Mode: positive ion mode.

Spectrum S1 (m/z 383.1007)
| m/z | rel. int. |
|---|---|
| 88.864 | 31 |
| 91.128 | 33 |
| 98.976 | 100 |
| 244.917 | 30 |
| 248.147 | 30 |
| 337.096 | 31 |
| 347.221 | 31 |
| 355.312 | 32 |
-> Reads as calcium adduct ion (CaC16H23O8+). This scan alone may not settle the call. tR 9.1 min. Energy setting: 35.

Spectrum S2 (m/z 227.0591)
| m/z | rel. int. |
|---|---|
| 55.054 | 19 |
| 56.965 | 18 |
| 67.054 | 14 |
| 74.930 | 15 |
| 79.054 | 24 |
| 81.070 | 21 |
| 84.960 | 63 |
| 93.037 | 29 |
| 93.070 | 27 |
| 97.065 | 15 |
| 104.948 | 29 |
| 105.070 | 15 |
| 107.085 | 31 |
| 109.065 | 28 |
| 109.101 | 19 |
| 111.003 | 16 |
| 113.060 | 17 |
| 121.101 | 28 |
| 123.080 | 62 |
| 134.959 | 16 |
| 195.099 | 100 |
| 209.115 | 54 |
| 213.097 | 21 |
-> Small ions: 123.080 C8H11O+, 113.060 C6H9O2+, 109.065 C7H9O+, 107.085 C8H11+, 105.070 C8H9+, 97.065 C6H9O+, 93.070 C7H9+, 81.070 C6H9+, 79.054 C6H7+, 67.054 C5H7+, 55.054 C4H7+. No formula scored well. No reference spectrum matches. The spectrum may be mixed. tR 9.2 min. Energy setting: 35.

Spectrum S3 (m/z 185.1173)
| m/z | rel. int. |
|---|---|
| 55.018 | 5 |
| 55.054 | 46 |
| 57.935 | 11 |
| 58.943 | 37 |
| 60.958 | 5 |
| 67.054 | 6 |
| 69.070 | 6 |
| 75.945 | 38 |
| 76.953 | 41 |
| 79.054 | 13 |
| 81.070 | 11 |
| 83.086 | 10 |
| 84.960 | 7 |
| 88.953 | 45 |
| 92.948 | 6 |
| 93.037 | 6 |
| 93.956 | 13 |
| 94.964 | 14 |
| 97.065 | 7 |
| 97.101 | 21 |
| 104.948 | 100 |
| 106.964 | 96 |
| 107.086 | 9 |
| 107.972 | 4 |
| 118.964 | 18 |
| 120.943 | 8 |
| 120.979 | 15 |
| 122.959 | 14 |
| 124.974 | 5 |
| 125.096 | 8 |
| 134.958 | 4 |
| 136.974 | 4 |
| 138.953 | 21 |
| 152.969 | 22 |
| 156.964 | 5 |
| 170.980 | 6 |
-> The ion is C10H17O3+. Another ion of the same compound would help confirm this. Some main peaks are unassigned, so the spectrum may be mixed. tR 9.1 min. Energy setting: 35.

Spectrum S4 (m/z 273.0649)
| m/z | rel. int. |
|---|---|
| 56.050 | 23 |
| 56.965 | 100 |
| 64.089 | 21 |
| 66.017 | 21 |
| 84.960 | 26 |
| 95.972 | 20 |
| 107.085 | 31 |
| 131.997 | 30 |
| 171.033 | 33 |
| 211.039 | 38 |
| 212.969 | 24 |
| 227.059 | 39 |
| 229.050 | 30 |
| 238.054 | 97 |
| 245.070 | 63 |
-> Mass differences fit CO to 245.070, CH2O2 to 227.059. Small ions: 107.085 C8H11+, 56.050 C3H6N+. No formula scored well. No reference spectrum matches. The spectrum may be mixed. tR 9.1 min. Energy setting: 35.

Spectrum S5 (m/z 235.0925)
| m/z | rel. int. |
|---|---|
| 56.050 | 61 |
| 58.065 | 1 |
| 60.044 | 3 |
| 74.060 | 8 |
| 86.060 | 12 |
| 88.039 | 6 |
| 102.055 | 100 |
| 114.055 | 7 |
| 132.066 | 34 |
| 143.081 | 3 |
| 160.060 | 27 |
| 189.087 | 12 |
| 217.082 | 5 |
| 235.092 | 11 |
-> [M+H]+ of C8H14N2O6, probably Ethylenediaminetriacetic acid, O=C(O)CNCCN(CC(=O)O)CC(=O)O. Class: Carboxylic acids and derivatives. tR 9.1 min. Energy setting: 35.
Ranked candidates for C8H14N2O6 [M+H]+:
- Ethylenediaminetriacetic acid, O=C(O)CNCCN(CC(=O)O)CC(=O)O, p=0.71
- not listed, p=0.29
Peak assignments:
- 56.050 C3H6N+ (loss of C5H9NO6)
- 74.060 C3H8NO+ (loss of C5H7NO5)
- 86.060 C4H8NO+ (loss of C4H7NO5)
- 88.039 C3H6NO2+ (loss of C5H9NO4)
- 102.055 C4H8NO2+ (loss of C4H7NO4)
- 114.055 C5H8NO2+ (loss of C3H7NO4)
- 132.066 C5H10NO3+ (loss of C3H5NO3)
- 160.060 C6H10NO4+ (loss of C2H5NO2)
- 189.087 C7H13N2O4+ (loss of CH2O2)
- 217.082 C8H13N2O5+ (loss of H2O)
- 235.092 C8H15N2O6+ (precursor)

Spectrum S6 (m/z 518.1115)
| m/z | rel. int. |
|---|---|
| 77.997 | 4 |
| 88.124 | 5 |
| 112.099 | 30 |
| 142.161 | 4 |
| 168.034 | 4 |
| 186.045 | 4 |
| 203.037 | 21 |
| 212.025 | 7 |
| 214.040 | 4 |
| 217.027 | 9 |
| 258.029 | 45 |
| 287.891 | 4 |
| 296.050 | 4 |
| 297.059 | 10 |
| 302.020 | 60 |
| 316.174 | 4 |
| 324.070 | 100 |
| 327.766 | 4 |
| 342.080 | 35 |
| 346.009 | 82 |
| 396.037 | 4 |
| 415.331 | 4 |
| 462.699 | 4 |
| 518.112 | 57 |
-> [M+H]+ of C24H21ClFN3O7; a weak lead is 1-hydroxymidazolam beta-glucuronide, O=C(O)C1OC(OCc2ncc3n2-c2ccc(Cl)cc2C(c2ccccc2F)=NC3)C(O)C(O)C1O or something close to it. Class: Benzodiazepines. This scan alone may not settle the call. tR 9.2 min. Energy setting: 35.
Ranked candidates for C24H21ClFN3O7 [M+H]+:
- 1-hydroxymidazolam beta-glucuronide, O=C(O)C1OC(OCc2ncc3n2-c2ccc(Cl)cc2C(c2ccccc2F)=NC3)C(O)C(O)C1O, p=0.51
- O=C(O)C1OC(OCc2cnc3n2-c2ccc(Cl)cc2C(c2ccccc2F)=NC3)C(O)C(O)C1O, p=0.07
- 4-hydroxymidazolam beta-glucuronide, Cc1ncc2n1-c1ccc(Cl)cc1C(c1ccccc1F)=NC2OC1OC(C(=O)O)C(O)C(O)C1O, p=0.06
- not listed, p=0.36
Peak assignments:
- 168.034 C4H8ClFN3O+
- 203.037 C11H8ClN2+
- 297.059 C17H11ClFN2+
- 302.020 C7H10ClFN3O7+
- 324.070 C18H12ClFN3+ (loss of C6H10O7)
- 342.080 C18H14ClFN3O+ (loss of C6H8O6)
- 518.112 C24H22ClFN3O7+ (precursor)

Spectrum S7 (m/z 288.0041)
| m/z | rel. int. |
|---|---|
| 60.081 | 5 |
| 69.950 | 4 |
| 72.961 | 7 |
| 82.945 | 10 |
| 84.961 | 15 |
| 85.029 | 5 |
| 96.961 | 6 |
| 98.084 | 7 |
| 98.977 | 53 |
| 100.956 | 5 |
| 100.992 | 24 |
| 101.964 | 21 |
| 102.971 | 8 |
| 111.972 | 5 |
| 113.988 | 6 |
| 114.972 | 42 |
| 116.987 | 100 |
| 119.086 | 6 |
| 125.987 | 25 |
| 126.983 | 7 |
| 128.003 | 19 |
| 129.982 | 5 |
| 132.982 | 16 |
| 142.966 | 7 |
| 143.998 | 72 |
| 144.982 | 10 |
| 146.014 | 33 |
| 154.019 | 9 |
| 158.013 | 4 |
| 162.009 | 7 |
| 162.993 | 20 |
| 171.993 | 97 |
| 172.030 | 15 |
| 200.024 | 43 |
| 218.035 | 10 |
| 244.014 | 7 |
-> Small ions: 85.029 C4H5O2+. No formula scored well. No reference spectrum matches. tR 9.1 min. Energy setting: 35.

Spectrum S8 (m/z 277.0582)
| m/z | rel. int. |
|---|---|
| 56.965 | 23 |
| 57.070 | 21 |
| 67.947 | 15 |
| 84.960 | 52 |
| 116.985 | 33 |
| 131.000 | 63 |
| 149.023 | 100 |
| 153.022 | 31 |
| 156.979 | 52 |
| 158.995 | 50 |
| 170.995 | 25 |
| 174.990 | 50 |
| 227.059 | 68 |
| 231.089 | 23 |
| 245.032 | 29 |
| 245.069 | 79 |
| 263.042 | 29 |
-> Mass differences fit CH4O to 245.032, C6H10O4 to 131.000. Small ions: 57.070 C4H9+. No formula scored well. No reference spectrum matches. tR 9.1 min. Energy setting: 35.

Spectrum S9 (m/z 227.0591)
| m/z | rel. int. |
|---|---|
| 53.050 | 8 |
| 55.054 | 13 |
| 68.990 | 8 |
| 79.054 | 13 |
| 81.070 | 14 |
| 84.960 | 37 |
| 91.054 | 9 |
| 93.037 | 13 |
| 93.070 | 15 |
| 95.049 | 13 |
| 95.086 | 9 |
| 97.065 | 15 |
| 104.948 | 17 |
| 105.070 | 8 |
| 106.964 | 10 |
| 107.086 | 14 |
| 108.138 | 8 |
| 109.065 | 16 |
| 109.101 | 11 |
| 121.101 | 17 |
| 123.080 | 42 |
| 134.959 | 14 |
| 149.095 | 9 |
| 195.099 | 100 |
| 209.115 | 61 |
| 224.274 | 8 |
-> Small ions: 123.080 C8H11O+, 109.065 C7H9O+, 107.086 C8H11+, 105.070 C8H9+, 97.065 C6H9O+, 95.086 C7H11+, 95.049 C6H7O+, 93.070 C7H9+, 91.054 C7H7+, 81.070 C6H9+, 79.054 C6H7+, 55.054 C4H7+. No formula scored well. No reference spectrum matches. The spectrum may be mixed. tR 9.2 min. Energy setting: 35.

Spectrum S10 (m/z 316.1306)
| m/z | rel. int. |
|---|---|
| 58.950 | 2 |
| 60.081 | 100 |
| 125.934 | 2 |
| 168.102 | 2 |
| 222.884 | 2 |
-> Small ions: 60.081 C3H10N+. Ranked ion formulas (unconfirmed): C14H23NO5P+, score 0.23. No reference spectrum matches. tR 9.1 min. Energy setting: 35.

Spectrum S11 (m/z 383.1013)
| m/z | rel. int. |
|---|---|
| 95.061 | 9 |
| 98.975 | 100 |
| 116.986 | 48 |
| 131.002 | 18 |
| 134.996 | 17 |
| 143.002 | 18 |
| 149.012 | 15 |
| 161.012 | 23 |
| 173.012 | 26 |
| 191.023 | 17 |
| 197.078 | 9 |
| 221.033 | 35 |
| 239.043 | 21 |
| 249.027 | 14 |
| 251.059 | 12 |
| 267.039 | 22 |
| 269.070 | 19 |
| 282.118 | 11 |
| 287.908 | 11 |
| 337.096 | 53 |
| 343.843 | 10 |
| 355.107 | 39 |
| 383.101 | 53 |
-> Reads as calcium adduct ion (CaC16H23O8+). tR 9.1 min. Energy setting: 35.

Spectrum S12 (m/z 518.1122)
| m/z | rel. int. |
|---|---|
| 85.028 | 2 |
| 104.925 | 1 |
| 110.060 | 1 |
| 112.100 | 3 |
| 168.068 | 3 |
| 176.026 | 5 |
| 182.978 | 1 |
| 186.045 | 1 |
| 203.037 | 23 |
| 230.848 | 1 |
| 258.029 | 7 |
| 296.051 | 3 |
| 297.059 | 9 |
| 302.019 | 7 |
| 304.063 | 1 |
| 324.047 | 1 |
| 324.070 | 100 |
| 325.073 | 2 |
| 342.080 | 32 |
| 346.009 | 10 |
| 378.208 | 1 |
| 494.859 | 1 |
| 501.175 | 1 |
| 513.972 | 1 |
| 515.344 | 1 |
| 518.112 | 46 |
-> [M+H]+ of C24H21ClFN3O7; a weak lead is 1-hydroxymidazolam beta-glucuronide, O=C(O)C1OC(OCc2ncc3n2-c2ccc(Cl)cc2C(c2ccccc2F)=NC3)C(O)C(O)C1O or something close to it. Class: Benzodiazepines. tR 9.1 min. Energy setting: 35.
Ranked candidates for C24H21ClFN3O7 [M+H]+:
- 1-hydroxymidazolam beta-glucuronide, O=C(O)C1OC(OCc2ncc3n2-c2ccc(Cl)cc2C(c2ccccc2F)=NC3)C(O)C(O)C1O, p=0.60
- O=C(O)C1OC(OCc2cnc3n2-c2ccc(Cl)cc2C(c2ccccc2F)=NC3)C(O)C(O)C1O, p=0.08
- 4-hydroxymidazolam beta-glucuronide, Cc1ncc2n1-c1ccc(Cl)cc1C(c1ccccc1F)=NC2OC1OC(C(=O)O)C(O)C(O)C1O, p=0.07
- not listed, p=0.25
Peak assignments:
- 203.037 C11H8ClN2+
- 297.059 C17H11ClFN2+
- 302.019 C7H10ClFN3O7+
- 324.070 C18H12ClFN3+ (loss of C6H10O7)
- 518.112 C24H22ClFN3O7+ (precursor)

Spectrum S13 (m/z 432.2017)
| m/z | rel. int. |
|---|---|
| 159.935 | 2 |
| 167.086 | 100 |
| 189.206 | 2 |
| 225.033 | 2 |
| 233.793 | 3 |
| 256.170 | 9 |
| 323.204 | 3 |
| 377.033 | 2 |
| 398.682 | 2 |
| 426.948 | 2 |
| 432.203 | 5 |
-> Best ion formula, uncertain: C23H30NO7+. tR 9.2 min. Energy setting: 35.
Peak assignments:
- 167.086 C13H11+
- 256.170 C17H22NO+ (loss of C6H8O6)
- 432.203 C23H30NO7+ (precursor)

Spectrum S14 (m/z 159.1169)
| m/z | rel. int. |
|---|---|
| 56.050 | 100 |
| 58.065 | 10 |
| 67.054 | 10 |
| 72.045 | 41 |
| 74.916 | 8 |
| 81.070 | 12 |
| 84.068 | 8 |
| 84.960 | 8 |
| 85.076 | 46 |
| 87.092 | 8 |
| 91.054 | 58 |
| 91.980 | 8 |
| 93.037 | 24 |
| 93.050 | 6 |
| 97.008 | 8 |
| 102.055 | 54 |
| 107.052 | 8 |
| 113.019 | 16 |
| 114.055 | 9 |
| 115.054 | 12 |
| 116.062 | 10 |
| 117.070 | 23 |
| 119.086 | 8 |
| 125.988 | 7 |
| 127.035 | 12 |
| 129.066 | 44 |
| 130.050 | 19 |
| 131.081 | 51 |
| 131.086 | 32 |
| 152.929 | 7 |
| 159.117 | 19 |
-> Best ion formula, uncertain: C12H15+. This spectrum alone may not be enough to confirm it. Some main peaks are unassigned, so the spectrum may be mixed. The spectrum may be mixed. tR 9.1 min. Energy setting: 35.

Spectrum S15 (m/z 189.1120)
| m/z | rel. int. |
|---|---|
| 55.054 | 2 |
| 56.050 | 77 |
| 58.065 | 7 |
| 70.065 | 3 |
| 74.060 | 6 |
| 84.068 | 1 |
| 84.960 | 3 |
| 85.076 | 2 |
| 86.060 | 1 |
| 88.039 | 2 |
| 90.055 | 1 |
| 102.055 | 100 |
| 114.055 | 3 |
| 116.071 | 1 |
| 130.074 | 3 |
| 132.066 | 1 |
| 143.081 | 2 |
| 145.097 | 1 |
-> Best ion formula, uncertain: C9H17O4+. Another ion of the same compound would help confirm this. Some main peaks are unassigned, so the spectrum may be mixed. tR 9.2 min. Energy setting: 35.

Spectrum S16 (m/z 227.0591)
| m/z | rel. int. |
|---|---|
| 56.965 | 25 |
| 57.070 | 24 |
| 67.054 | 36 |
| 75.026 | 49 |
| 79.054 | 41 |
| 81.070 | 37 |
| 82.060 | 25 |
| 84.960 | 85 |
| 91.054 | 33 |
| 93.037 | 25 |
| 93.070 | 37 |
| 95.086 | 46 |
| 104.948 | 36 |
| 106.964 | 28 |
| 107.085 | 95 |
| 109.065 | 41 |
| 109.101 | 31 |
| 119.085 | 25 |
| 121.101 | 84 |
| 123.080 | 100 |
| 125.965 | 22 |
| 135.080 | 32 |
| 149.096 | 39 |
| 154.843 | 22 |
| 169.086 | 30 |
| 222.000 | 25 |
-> Small ions: 149.096 C10H13O+, 135.080 C9H11O+, 123.080 C8H11O+, 119.085 C9H11+, 109.065 C7H9O+, 107.085 C8H11+, 95.086 C7H11+, 93.070 C7H9+, 91.054 C7H7+, 81.070 C6H9+, 79.054 C6H7+, 67.054 C5H7+, 57.070 C4H9+. No formula scored well. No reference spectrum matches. The spectrum may be mixed. tR 9.1 min. Energy setting: 35.

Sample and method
Acquired on: Thermo Orbitrap ID-X tribrid
Run type: pooled QC
Sample metadata: material: Blood (plasma); chromatography: Reversed phase; Thermo Accucore C18 (100 2.1mm, 2.6um)
Project: Metabolomics of COVID patients
